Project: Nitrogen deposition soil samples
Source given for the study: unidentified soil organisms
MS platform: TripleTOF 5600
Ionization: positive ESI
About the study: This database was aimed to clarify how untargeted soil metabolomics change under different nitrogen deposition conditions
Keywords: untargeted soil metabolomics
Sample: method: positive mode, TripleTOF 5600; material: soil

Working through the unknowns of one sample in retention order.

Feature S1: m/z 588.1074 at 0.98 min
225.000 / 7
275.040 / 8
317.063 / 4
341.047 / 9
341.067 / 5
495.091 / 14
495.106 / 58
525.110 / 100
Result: Formula candidates: C18H27N3O17P+ (score 0.18, explains 100%).

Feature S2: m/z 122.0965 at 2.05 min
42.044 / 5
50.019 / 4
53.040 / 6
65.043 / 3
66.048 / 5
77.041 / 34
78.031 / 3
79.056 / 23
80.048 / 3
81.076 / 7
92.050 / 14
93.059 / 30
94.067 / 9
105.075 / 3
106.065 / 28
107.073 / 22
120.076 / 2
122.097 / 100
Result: Composition C8H12N+; not identified further. A better scan would help confirm this.

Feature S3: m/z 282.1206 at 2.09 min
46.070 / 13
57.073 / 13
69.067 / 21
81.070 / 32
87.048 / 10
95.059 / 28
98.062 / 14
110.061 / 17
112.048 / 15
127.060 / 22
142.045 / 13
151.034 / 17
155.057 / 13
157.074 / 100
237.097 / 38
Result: Best ion formula, uncertain: C14H17N3NaO2+. This ion alone may not settle the call.
Peak assignments: 81.070 C6H9+; 110.061 C6H8NO+; 155.057 C8H8N2Na+; 157.074 C8H10N2Na+

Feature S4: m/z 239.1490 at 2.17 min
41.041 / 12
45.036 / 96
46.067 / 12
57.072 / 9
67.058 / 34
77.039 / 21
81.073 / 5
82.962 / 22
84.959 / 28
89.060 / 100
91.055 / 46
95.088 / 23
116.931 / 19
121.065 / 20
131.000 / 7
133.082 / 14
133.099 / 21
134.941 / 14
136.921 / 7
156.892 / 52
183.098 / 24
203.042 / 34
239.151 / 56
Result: Composition C10H23O6+; not identified further. A better scan would help confirm this. Much of the strong signal is not assigned to this ion.

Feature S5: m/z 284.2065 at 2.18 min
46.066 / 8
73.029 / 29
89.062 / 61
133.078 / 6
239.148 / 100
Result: Best ion formula, uncertain: C12H30NO6+. Likely class: Organooxygen compounds.
Possible structures for C12H26O6 [M+NH4]+ (probability): 3,6,9,12,15-Pentaoxaheptadecan-1-ol, CCOCCOCCOCCOCCOCCO 24%; something else 76%
Peak assignments: 73.029 C3H5O2+; 239.148 C10H23O6+ (C2H7N lost)

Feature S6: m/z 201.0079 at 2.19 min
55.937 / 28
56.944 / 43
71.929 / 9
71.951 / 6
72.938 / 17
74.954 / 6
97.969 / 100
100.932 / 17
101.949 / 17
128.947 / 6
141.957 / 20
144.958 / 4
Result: Likely inorganic or metal-containing ion.

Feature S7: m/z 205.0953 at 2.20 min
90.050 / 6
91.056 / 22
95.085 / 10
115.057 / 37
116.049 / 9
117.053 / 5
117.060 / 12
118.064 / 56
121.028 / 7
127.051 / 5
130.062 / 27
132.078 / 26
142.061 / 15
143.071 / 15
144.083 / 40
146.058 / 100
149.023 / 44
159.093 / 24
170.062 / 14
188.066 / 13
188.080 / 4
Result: Best ion formula, uncertain: C11H13N2O2+. A better scan would help confirm this. Much of the strong signal is not assigned to this ion.

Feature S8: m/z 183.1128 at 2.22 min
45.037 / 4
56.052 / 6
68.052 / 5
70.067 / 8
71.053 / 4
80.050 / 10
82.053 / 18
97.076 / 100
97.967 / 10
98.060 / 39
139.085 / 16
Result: Formula candidates: C9H15N2O2+ (score 0.88, explains 47%). If right, neutral C9H14N2O2, [M+H]+. If C9H15N2O2+: main product ions: 98.060 C5H8NO+, 97.076 C5H9N2+, 80.050 C5H6N+.

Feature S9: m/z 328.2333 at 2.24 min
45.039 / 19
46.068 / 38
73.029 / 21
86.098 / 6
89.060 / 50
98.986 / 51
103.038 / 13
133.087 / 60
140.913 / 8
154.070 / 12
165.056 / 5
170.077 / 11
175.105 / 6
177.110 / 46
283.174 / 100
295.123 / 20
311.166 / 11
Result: Tentatively CCOCCOCCOCCOCCOCCOCCO (C14H30O7, [M+NH4]+). Likely class: Organooxygen compounds. A better scan would help confirm this.
Possible structures for C14H30O7 [M+NH4]+ (probability): CCOCCOCCOCCOCCOCCOCCO 57%; something else 43%
Peak assignments: 73.029 C3H5O2+; 89.060 C4H9O2+; 133.087 C6H13O3+; 154.070 C4H12NO5+; 283.174 C12H27O7+ (C2H7N lost)

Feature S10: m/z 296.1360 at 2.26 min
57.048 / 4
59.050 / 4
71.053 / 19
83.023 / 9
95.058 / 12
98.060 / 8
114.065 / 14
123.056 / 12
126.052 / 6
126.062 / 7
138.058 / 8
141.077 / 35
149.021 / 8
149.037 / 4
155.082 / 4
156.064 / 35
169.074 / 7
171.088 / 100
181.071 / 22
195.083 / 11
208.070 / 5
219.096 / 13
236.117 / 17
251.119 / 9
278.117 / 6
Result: C12H18N5O4+; most likely C12H17N5O4 as [M+H]+. No structure assigned.
Peak assignments: 59.050 C3H7O+; 83.023 C3H3N2O+; 98.060 C5H8NO+; 114.065 C4H8N3O+; 123.056 C6H7N2O+; 141.077 C5H9N4O+; 155.082 C7H11N2O2+; 171.088 C6H11N4O2+; 181.071 C7H9N4O2+; 208.070 C9H10N3O3+ (C3H8N2O lost)

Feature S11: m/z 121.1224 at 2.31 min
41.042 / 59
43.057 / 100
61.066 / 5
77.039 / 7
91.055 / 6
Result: Not annotated.

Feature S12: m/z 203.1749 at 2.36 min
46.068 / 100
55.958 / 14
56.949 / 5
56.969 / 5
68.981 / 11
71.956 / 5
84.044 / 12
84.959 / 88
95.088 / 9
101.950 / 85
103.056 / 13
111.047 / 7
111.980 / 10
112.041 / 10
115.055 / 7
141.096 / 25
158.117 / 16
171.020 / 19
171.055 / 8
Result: Losses from the precursor: C2H7N to 158.117.

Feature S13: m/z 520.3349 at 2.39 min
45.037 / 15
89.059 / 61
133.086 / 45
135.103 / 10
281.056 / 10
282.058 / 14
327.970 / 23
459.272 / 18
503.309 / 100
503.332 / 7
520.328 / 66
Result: Tentatively undecaethylene glycol, OCCOCCOCCOCCOCCOCCOCCOCCOCCOCCOCCO (C22H46O12, [M+NH4]+). Likely class: Organooxygen compounds.
Possible structures for C22H46O12 [M+NH4]+ (probability): undecaethylene glycol, OCCOCCOCCOCCOCCOCCOCCOCCOCCOCCOCCO 62%; something else 38%
Peak assignments: 89.059 C4H9O2+; 133.086 C6H13O3+; 503.309 C22H47O12+ (NH3 lost); 520.328 C22H50NO12+ (precursor)

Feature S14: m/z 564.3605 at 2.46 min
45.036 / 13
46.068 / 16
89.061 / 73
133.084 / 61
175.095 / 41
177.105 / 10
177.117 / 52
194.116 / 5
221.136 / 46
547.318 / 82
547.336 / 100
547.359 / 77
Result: Composition C24H54NO13+; not identified further.

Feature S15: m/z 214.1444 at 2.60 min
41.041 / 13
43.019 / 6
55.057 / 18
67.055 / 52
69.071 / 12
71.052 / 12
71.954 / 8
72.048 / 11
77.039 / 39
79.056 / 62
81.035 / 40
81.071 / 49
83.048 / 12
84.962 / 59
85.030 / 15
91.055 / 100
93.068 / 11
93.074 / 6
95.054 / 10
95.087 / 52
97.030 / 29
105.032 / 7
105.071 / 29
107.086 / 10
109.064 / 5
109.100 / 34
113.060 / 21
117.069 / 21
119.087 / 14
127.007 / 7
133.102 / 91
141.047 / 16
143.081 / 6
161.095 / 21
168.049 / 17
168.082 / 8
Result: Best ion formula, uncertain: C11H20NO3+.
Peak assignments: 43.019 C2H3O+; 67.055 C5H7+; 69.071 C5H9+; 77.039 C6H5+; 81.035 C5H5O+; 81.071 C6H9+; 83.048 C5H7O+; 91.055 C7H7+; 95.087 C7H11+; 97.030 C5H5O2+; 105.032 C7H5O+; 105.071 C8H9+; 107.086 C8H11+; 109.064 C7H9O+; 109.100 C8H13+; 113.060 C6H9O2+; 117.069 C9H9+ (C2H11NO3 lost); 119.087 C9H11+ (C2H9NO3 lost); 133.102 C10H13+ (CH7NO3 lost)

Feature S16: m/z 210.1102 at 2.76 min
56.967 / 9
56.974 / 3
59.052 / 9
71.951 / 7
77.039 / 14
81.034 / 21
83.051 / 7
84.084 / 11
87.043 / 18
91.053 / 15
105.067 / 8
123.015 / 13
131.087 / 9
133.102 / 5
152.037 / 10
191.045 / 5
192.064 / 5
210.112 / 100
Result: Composition C9H17NNaO3+; not identified further. This ion alone may not settle the call.
